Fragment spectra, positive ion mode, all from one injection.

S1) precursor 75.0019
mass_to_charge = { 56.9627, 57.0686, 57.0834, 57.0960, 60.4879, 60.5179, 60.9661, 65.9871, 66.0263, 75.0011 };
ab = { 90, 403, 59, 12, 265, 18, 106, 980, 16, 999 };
Ion formula probably CH3N2S+. Another ion of the same compound would help confirm this. Much of the strong signal is not assigned to this ion. Elutes at 0.2 min.

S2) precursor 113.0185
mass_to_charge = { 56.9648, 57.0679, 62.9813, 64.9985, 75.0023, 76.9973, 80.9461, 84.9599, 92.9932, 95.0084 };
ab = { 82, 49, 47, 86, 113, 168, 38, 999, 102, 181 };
Mass differences fit H2O to 95.0084, 2 H2O to 76.9973. Elutes at 0.2 min.

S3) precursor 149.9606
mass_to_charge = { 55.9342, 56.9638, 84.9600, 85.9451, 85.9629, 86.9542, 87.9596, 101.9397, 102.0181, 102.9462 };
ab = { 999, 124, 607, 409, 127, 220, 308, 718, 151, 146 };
Mass differences fit CH2O2 + H2O to 85.9451. Elutes at 0.3 min.

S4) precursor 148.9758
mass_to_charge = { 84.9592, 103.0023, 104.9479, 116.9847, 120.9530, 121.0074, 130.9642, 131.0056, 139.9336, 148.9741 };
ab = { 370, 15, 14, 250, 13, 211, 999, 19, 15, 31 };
Likely inorganic or metal-containing ion. Elutes at 0.3 min.

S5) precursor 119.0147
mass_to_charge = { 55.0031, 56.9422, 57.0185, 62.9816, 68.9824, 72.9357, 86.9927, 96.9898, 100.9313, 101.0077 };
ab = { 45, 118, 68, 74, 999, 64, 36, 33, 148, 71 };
Likely inorganic or metal-containing ion. Elutes at 0.3 min.

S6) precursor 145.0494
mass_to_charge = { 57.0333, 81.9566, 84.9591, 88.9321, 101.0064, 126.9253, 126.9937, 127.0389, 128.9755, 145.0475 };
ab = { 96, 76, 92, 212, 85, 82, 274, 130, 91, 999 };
Mass differences fit H2O to 127.0389. By mass alone: 57.0333 C3H5O+. Elutes at 0.4 min.

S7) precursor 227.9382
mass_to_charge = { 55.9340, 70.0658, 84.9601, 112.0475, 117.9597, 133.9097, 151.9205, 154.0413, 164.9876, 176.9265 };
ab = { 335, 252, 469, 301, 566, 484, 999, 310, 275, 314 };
Not annotated. Elutes at 0.4 min.

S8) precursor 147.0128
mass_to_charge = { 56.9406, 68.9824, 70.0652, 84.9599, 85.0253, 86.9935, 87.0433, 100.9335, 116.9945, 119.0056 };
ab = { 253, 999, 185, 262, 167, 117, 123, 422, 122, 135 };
Unknown. Elutes at 0.5 min.

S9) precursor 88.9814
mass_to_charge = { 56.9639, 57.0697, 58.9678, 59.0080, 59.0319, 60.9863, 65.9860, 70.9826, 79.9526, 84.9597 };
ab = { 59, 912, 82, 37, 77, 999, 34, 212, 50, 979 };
Mass differences fit CO to 60.9863. Elutes at 0.5 min.

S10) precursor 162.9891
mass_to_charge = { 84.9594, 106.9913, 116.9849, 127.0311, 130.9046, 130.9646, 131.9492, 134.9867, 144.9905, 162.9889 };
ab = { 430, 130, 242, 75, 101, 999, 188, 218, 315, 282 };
Likely inorganic or metal-containing ion. Elutes at 0.8 min.

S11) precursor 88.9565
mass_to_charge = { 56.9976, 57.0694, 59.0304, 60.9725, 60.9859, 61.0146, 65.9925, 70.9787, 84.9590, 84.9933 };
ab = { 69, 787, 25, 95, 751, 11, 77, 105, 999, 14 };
Likely inorganic or metal-containing ion. Elutes at 0.8 min.

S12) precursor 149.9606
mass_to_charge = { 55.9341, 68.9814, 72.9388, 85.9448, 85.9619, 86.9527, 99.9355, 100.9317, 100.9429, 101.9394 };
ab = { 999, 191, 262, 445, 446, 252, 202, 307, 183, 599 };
Mass differences fit CH2O2 + H2O to 85.9448. Elutes at 0.9 min.

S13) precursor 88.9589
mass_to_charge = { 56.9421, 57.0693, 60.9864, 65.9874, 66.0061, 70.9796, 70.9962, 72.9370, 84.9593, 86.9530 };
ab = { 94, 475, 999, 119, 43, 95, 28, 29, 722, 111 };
Likely inorganic or metal-containing ion. Elutes at 1.0 min.

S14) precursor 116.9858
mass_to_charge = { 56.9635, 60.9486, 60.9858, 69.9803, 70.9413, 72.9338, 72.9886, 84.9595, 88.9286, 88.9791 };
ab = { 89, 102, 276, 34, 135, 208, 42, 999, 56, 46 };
Likely inorganic or metal-containing ion. Elutes at 1.1 min.

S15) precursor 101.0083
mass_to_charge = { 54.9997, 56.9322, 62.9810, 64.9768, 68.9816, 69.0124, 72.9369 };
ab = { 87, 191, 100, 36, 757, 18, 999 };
Likely inorganic or metal-containing ion. Elutes at 1.1 min.

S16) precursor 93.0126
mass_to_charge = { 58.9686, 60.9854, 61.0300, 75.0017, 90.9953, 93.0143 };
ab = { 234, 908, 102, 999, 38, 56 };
Likely formula CH4N2OS ([M+H]+, ion CH5N2OS+). This scan alone may not settle the call. Elutes at 1.1 min.
Candidates for CH4N2OS [M+H]+, with the chance of each: 29% hydroxythiourea, NC(=S)NO; 3% hydroxy carbamimidothioate, N=C(N)SO; 68% something else

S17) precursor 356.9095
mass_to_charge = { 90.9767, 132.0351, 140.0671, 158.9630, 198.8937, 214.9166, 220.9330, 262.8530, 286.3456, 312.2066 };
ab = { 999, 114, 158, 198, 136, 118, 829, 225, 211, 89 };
Likely inorganic or metal-containing ion. Elutes at 1.2 min.

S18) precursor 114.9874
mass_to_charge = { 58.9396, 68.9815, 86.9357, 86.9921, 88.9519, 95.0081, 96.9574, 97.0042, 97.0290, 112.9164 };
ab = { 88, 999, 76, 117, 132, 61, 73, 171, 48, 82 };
Likely inorganic or metal-containing ion. Elutes at 1.2 min.

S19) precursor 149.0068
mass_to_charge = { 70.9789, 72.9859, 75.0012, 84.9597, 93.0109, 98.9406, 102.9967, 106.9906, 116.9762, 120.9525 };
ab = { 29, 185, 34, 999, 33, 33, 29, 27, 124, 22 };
Likely inorganic or metal-containing ion. Elutes at 1.2 min.

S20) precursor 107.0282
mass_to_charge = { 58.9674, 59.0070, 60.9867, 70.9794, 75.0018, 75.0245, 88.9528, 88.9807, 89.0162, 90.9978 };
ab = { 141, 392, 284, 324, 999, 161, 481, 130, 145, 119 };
Mass differences fit CH4O to 75.0018, C2H6O to 60.9867. Elutes at 1.2 min.

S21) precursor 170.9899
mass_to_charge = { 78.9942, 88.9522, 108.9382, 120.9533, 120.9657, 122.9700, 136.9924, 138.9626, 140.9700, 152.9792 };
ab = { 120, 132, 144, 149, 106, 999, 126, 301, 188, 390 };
Likely inorganic or metal-containing ion. Elutes at 1.2 min.

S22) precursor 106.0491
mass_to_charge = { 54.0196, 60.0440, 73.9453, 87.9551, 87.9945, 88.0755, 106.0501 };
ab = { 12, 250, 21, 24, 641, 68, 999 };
Mass differences fit CH2O2 to 60.0440. By mass alone: 60.0440 C2H6NO+. Elutes at 1.2 min.

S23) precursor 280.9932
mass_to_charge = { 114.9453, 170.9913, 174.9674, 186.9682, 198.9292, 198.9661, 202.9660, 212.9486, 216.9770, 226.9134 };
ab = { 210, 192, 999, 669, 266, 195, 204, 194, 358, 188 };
Mass differences fit CH2O2 + H2O to 216.9770. Elutes at 1.2 min.

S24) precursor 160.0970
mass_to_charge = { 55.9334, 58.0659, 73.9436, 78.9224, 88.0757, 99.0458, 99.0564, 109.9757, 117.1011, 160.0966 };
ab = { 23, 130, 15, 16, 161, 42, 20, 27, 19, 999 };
Likely formula C7H13NO3 ([M+H]+, ion C7H14NO3+). Elutes at 1.3 min.
Peak formulas, by exact mass: 58.0659 C3H8N+; 88.0757 C4H10NO+
Candidates, with the chance of each: 10% 2-[hydroxymethyl(methyl)amino]ethyl prop-2-enoate, C=CC(=O)OCCN(C)CO as [M+H]+; 7% 4-hydroxy-1,1-dimethyl-3-pyrrolidin-1-iumcarboxylic acid, C[N+]1(C)CC(O)C(C(=O)O)C1 as [M]+; 5% 3,7,9-trioxabicyclo[3.3.1]nonan-1-ylmethanamine, NCC12COCC(COC1)O2 as [M+H]+; 78% something else

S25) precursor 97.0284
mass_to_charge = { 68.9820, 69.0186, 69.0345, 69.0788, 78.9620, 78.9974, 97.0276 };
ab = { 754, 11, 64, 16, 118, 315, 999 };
Ion formula probably C5H5O2+. Another ion of the same compound would help confirm this. Elutes at 1.3 min.

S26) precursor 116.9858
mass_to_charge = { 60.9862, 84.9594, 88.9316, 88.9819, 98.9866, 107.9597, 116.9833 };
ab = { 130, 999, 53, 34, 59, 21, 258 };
Likely inorganic or metal-containing ion. Elutes at 1.6 min.

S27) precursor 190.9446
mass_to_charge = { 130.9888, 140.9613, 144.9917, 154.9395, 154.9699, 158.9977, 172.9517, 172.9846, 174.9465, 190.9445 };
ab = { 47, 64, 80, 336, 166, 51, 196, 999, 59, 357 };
Likely inorganic or metal-containing ion. Elutes at 1.7 min.

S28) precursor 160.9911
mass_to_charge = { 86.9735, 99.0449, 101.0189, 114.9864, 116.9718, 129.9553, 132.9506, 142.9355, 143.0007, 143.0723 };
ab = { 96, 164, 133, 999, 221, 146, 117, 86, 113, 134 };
Mass differences fit CH2O2 to 114.9864. Elutes at 1.7 min.

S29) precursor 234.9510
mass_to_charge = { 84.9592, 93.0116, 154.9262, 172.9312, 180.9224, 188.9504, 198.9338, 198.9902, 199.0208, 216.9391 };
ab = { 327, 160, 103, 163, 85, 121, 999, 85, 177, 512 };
Likely inorganic or metal-containing ion. Elutes at 1.7 min.

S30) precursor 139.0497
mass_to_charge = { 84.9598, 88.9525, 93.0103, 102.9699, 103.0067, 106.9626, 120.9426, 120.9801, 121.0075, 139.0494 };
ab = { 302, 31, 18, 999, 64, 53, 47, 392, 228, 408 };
Ion formula probably C6H7N2O2+. This scan alone may not settle the call. Much of the strong signal is not assigned to this ion. Elutes at 2.1 min.

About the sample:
Instrument: 6545 Q-TOF LC/MS
Sample: run type: blank
Title: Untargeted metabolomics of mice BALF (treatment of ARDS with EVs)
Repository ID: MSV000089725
